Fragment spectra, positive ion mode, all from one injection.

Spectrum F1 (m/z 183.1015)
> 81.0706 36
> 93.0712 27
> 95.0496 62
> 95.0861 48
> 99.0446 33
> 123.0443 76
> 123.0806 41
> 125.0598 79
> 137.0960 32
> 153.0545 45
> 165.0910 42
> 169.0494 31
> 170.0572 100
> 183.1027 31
Ion C10H15O3+, likely [M+H]+ of C10H14O3; structure open. Observed at 0.4 min.
Assigned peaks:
  m/z 81.0706 C6H9+
  m/z 95.0496 C6H7O+
  m/z 95.0861 C7H11+
  m/z 99.0446 C5H7O2+
  m/z 123.0443 C7H7O2+
  m/z 125.0598 C7H9O2+
  m/z 137.0960 C9H13O+
  m/z 153.0545 C8H9O3+
  m/z 165.0910 C10H13O2+
  m/z 183.1027 precursor

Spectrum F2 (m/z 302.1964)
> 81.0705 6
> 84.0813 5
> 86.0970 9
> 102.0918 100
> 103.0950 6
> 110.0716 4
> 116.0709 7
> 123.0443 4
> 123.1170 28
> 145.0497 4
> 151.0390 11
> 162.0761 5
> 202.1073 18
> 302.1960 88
Tentative composition C15H28NO5+. Observed at 0.7 min.
Assigned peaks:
  m/z 81.0705 C6H9+
  m/z 84.0813 C5H10N+
  m/z 86.0970 C5H12N+
  m/z 102.0918 C5H12NO+
  m/z 116.0709 C5H10NO2+
  m/z 123.0443 C7H7O2+
  m/z 123.1170 C9H15+
  m/z 151.0390 C8H7O3+
  m/z 162.0761 C6H12NO4+
  m/z 202.1073 C9H16NO4+
  m/z 302.1960 precursor
Candidates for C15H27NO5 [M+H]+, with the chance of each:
  CC1(C)CC(O)CC(C)(C)N1CCOC(=O)CCC(=O)O 41%
  CC1(C)CC(OC(=O)CCC(=O)O)CC(C)(C)N1CCO 8%
  other 51%

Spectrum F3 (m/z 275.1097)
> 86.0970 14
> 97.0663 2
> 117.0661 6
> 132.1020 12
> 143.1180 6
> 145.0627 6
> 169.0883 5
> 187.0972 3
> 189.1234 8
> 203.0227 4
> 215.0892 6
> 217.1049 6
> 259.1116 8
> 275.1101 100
Losses from the precursor: C2H4O2 to 215.0892. By mass alone: 143.1180 C7H15N2O+, 132.1020 C6H14NO2+, 117.0661 C4H9N2O2+. Observed at 0.8 min.

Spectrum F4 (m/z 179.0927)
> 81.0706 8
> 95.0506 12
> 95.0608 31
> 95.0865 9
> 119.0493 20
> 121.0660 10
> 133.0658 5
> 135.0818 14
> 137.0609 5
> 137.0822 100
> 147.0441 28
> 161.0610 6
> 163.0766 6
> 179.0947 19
Tentative composition C8H11N4O+. A better scan would help confirm this. Observed at 0.3 min.
Assigned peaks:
  m/z 81.0706 C6H9+
  m/z 95.0608 C5H7N2+
  m/z 137.0822 C6H9N4+
  m/z 179.0947 precursor

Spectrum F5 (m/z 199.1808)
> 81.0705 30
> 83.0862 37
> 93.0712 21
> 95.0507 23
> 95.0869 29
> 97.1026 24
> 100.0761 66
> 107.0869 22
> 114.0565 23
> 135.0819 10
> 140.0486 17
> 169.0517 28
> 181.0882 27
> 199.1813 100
Tentative composition C11H23N2O+. The call may need more than this one scan. Observed at 0.3 min.

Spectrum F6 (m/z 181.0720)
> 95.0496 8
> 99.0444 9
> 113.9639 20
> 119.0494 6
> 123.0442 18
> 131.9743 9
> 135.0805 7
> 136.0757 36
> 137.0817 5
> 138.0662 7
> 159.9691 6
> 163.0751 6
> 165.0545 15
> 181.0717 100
Ion C7H9N4O2+, likely [M+H]+ of C7H8N4O2; structure open. Observed at 0.8 min.

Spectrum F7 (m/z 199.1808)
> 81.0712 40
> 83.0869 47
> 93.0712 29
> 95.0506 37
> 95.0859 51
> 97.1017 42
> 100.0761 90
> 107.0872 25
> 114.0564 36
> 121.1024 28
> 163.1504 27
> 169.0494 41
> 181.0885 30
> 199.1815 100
Tentative composition C11H23N2O+. The call may need more than this one scan. Observed at 0.3 min.

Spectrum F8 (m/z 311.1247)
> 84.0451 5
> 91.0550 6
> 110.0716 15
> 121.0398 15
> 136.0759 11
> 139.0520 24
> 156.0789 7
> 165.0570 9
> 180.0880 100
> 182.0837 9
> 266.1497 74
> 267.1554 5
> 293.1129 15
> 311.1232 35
Ion C14H19N2O6+, likely [M+H]+ of C14H18N2O6; structure open. Observed at 0.8 min.
Assigned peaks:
  m/z 84.0451 C4H6NO+
  m/z 91.0550 C7H7+
  m/z 121.0398 C6H5N2O+
  m/z 136.0759 C8H10NO+
  m/z 180.0880 C6H14NO5+
  m/z 293.1129 C14H17N2O5+
  m/z 311.1232 precursor
Candidates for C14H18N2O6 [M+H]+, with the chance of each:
  Glutamyltyrosine, NC(CCC(=O)NC(Cc1ccc(O)cc1)C(=O)O)C(=O)O 8%
  alpha-Glutamyl-Tyrosine, NC(CCC(=O)O)C(=O)NC(Cc1ccc(O)cc1)C(=O)O 4%
  other 88%

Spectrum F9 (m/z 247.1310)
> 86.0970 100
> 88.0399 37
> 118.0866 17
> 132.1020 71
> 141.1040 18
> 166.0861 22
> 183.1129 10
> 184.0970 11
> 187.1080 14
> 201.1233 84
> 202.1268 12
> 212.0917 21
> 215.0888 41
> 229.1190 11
By mass alone: 118.0866 C5H12NO2+, 88.0399 C3H6NO2+, 86.0970 C5H12N+. Often a marker: 86.0970 (leucine or isoleucine immonium); isomers are possible. Observed at 0.7 min.

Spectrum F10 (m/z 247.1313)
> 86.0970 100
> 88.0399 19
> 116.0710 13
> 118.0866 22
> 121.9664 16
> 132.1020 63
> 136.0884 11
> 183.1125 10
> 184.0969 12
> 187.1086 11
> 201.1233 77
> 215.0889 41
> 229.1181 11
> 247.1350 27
By mass alone: 116.0710 C5H10NO2+, 88.0399 C3H6NO2+, 86.0970 C5H12N+. Often a marker: 86.0970 (leucine or isoleucine immonium); isomers are possible. Observed at 0.8 min.

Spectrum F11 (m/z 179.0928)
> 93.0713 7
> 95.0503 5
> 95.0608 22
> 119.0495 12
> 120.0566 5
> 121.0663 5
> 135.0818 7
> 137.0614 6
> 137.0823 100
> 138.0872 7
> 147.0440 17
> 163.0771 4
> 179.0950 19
Tentative composition C8H11N4O+. A better scan would help confirm this. Observed at 0.2 min.
Assigned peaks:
  m/z 95.0503 C6H7O+
  m/z 95.0608 C5H7N2+
  m/z 120.0566 C6H6N3+
  m/z 137.0823 C6H9N4+
  m/z 147.0440 C7H5N3O+•
  m/z 179.0950 precursor

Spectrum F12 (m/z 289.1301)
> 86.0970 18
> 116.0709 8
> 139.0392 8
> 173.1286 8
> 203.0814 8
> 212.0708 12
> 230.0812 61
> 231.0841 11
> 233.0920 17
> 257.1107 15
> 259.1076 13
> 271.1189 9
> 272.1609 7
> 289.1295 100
Ion C14H17N4O3+, likely [M+H]+ of C14H16N4O3; structure open. A better scan would help confirm this. Observed at 0.7 min.
Assigned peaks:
  m/z 86.0970 C5H12N+
  m/z 116.0709 C5H10NO2+
  m/z 139.0392 C7H7O3+
  m/z 203.0814 C11H11N2O2+
  m/z 212.0708 C13H10NO2+
  m/z 230.0812 C13H12NO3+
  m/z 233.0920 C12H13N2O3+
  m/z 271.1189 C14H15N4O2+
  m/z 289.1295 precursor

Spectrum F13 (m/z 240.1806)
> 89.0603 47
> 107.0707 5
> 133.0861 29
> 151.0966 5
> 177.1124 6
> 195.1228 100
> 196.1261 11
[M+NH4]+ of C10H22O5, probably 3,6,9,12-Tetraoxatetradecan-1-ol, CCOCCOCCOCCOCCO. Likely class: Organooxygen compounds. Observed at 0.7 min.
Assigned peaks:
  m/z 89.0603 C4H9O2+
  m/z 107.0707 C4H11O3+ (piece *OCCOCCO)
  m/z 151.0966 C6H15O4+ (piece *OCCOCCOCCO)
  m/z 177.1124 C8H17O4+
  m/z 195.1228 C8H19O5+
Candidates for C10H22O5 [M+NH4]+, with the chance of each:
  3,6,9,12-Tetraoxatetradecan-1-ol, CCOCCOCCOCCOCCO 73%
  other 27%

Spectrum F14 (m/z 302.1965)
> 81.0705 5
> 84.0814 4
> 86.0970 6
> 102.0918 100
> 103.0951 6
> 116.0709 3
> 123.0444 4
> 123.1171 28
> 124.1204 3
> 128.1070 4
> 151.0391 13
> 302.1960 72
[M+H]+ of C15H27NO5, probably CC1(C)CC(OC(=O)CCC(=O)O)CC(C)(C)N1CCO. Observed at 0.8 min.
Assigned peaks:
  m/z 81.0705 C6H9+
  m/z 84.0814 C5H10N+ tetrahydropyridinium (piperidine type)
  m/z 86.0970 C5H12N+
  m/z 102.0918 C5H12NO+
  m/z 123.0444 C7H7O2+
  m/z 123.1171 C9H15+
  m/z 151.0391 C8H7O3+
  m/z 302.1960 precursor
Candidates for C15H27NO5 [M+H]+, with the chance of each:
  CC1(C)CC(OC(=O)CCC(=O)O)CC(C)(C)N1CCO 71%
  other 29%

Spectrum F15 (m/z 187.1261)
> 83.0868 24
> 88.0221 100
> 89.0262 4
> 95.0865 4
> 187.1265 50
[M+H]+ of C9H18N2S; best candidate, uncertain: 3-cyclohexyl-1,1-dimethylthiourea, CN(C)C(=S)NC1CCCCC1. Observed at 0.3 min.
Assigned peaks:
  m/z 88.0221 C3H6NS+
  m/z 187.1265 precursor
Candidates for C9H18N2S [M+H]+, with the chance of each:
  3-cyclohexyl-1,1-dimethylthiourea, CN(C)C(=S)NC1CCCCC1 65%
  other 35%

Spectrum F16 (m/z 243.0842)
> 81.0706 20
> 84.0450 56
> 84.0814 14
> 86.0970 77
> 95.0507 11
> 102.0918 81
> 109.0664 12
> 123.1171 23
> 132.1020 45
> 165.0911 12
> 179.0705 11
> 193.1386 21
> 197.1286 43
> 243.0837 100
By mass alone: 84.0814 C5H10N+, 84.0450 C4H6NO+, 81.0706 C6H9+. Often a marker: 84.0814 (lysine or pipecolate immonium), 84.0450 (glutamate or glutamine fragment); isomers are possible. Observed at 0.8 min.

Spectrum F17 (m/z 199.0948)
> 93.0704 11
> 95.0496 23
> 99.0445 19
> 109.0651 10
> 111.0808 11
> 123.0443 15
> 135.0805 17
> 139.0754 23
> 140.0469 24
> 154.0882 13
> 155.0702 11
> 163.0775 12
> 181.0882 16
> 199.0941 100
By mass alone: 123.0443 C7H7O2+. Observed at 0.8 min.

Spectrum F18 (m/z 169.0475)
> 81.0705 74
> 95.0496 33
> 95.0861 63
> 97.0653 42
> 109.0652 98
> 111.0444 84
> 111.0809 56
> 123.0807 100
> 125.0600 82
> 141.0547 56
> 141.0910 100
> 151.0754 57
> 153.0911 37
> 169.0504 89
By mass alone: 97.0653 C6H9O+. Observed at 0.8 min.

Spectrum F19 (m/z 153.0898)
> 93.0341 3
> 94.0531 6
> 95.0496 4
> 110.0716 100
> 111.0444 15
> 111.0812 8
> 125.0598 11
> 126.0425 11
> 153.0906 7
Ion C9H13O2+, likely [M+H]+ of C9H12O2; structure open. Observed at 0.4 min.

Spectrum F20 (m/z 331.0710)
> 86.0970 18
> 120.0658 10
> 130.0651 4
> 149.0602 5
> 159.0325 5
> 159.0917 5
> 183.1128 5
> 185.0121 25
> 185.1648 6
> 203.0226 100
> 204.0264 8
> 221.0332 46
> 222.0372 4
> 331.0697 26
Candidate ion formulas, none certain: C11H15N4O6S+ 0.54. The first would be C11H14N4O6S as [M+H]+. Under C11H15N4O6S+: fragments: 185.0121 C4H9O6S+, 183.1128 C9H15N2O2+, 159.0917 C10H11N2+, 149.0602 C9H9O2+, 120.0658 C4H10NO3+, 86.0970 C5H12N+. Observed at 0.9 min.

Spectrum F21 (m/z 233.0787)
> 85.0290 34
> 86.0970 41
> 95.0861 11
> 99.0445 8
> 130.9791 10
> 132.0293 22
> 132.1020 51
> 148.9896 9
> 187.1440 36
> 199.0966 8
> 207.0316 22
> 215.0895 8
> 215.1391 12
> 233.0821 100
By mass alone: 99.0445 C5H7O2+, 95.0861 C7H11+, 86.0970 C5H12N+, 85.0290 C4H5O2+. Often a marker: 86.0970 (leucine or isoleucine immonium); isomers are possible. Observed at 0.7 min.

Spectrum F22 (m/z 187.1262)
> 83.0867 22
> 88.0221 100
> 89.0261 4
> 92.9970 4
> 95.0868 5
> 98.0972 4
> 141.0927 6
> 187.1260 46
[M+H]+ of C9H18N2S; best candidate, uncertain: 3-cyclohexyl-1,1-dimethylthiourea, CN(C)C(=S)NC1CCCCC1. Observed at 0.4 min.
Assigned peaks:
  m/z 83.0867 C6H11+
  m/z 88.0221 C3H6NS+
  m/z 187.1260 precursor
Candidates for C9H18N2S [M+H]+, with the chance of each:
  3-cyclohexyl-1,1-dimethylthiourea, CN(C)C(=S)NC1CCCCC1 65%
  other 35%

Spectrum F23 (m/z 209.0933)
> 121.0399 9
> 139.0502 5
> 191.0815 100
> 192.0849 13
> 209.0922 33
Probably not a sample metabolite as such: calcium adduct ion, CaC7H18N2ONa+. Observed at 0.5 min.

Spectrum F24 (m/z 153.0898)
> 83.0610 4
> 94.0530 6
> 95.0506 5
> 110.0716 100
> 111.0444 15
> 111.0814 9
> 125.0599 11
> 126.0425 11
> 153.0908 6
Ion C9H13O2+, likely [M+H]+ of C9H12O2; structure open. Observed at 0.2 min.

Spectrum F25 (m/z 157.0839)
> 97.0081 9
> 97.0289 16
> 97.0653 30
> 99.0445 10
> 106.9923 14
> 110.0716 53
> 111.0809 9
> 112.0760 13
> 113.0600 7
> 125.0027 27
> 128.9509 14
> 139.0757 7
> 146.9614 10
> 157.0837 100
Tentative composition C6H14NaO3+. The call may need more than this one scan. Observed at 0.7 min.

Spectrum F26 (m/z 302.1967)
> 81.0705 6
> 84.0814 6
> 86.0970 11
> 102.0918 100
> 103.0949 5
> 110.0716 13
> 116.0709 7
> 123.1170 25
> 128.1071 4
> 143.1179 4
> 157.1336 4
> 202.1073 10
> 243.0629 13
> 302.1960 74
[M+H]+ of C15H27NO5; best candidate, uncertain: CC1(C)CC(OC(=O)CCC(=O)O)CC(C)(C)N1CCO. Observed at 0.6 min.
Assigned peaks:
  m/z 81.0705 C6H9+
  m/z 84.0814 C5H10N+
  m/z 86.0970 C5H12N+
  m/z 102.0918 C5H12NO+
  m/z 116.0709 C5H10NO2+
  m/z 123.1170 C9H15+
  m/z 128.1071 C7H14NO+
  m/z 202.1073 C9H16NO4+
  m/z 302.1960 precursor
Candidates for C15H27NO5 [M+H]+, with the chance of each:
  CC1(C)CC(OC(=O)CCC(=O)O)CC(C)(C)N1CCO 61%
  CC1(C)CC(O)CC(C)(C)N1CCOC(=O)CCC(=O)O 5%
  CCON1C(C)(C)CC(OC(=O)CCC(=O)O)CC1(C)C 4%
  CC(O)N1C(C)(C)CC(OC(=O)CCC(=O)O)CC1(C)C 3%
  other 27%

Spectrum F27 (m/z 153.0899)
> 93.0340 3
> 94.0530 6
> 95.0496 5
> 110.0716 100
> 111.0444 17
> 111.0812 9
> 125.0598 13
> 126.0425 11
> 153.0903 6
Ion C9H13O2+, likely [M+H]+ of C9H12O2; structure open. Observed at 0.3 min.

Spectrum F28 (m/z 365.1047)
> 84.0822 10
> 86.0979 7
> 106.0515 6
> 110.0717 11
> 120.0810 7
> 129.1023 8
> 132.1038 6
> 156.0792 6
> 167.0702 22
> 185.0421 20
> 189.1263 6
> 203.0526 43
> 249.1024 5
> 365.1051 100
Losses from the precursor: C6H10O5 to 203.0526, C6H12O6 to 185.0421. By mass alone: 120.0810 C8H10N+, 110.0717 C5H8N3+. Often a marker: 120.0810 (phenylalanine immonium), 110.0717 (histidine immonium); isomers are possible. Observed at 0.7 min.

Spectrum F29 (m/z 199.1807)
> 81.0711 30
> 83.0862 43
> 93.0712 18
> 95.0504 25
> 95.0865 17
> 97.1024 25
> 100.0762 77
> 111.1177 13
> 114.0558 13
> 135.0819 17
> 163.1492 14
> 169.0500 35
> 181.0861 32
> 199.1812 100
Tentative composition C11H23N2O+. The call may need more than this one scan. Observed at 0.4 min.

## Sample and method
Organism: Homo sapiens
Acquired on: Q Exactive
Preparation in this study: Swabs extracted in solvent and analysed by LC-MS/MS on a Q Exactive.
Area: left
Material: skin swab
Title: MS Group 3 through 3
MassIVE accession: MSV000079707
